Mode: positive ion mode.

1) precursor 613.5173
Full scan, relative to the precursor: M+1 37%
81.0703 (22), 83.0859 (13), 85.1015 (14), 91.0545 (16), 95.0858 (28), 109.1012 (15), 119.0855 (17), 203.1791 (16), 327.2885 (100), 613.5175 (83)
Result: The ion is C40H69O4+. Likely class: Glycerolipids. Retention 8.8 min. CE 25.
Annotated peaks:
- 613.5175 = precursor
- 203.1791 = C15H23+
- 119.0855 = C9H11+
- 109.1012 = C8H13+
- 95.0858 = C7H11+
- 91.0545 = C7H7+
- 85.1015 = C6H13+
- 83.0859 = C6H11+
- 81.0703 = C6H9+

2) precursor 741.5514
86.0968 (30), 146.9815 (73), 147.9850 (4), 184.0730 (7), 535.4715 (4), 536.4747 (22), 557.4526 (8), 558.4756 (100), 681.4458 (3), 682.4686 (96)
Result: The ion is C39H79N2NaO7P+. A better scan would help confirm this. The spectrum may be mixed. Retention 8.8 min. CE 25.

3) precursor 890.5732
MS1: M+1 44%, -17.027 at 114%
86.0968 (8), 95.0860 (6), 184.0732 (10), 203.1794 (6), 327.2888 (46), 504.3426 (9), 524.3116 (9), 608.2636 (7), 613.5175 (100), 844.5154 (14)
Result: Tentatively the lipid PI 37:4 (C46H81O13P, [M+NH4]+). Retention 8.8 min. CE 25.
Annotated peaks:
- 613.5175 = C40H69O4+
- 327.2888 = C20H39O3+
- 203.1794 = C15H23+
- 184.0732 = C5H15NO4P+
- 95.0860 = C7H11+

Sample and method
Sample origin: Homo sapiens
Instrument: ABI Sciex 6600 TripleTOF
Sample metadata: material: Cultured cells; genotype: wild type; strain: PLC/PRF/5 (PLC) hepatocellular carcinoma cell line; chromatography: HILIC; ACQUITY UPLC BEH Amide (100 x 2.1mm,1.7um)
Dataset: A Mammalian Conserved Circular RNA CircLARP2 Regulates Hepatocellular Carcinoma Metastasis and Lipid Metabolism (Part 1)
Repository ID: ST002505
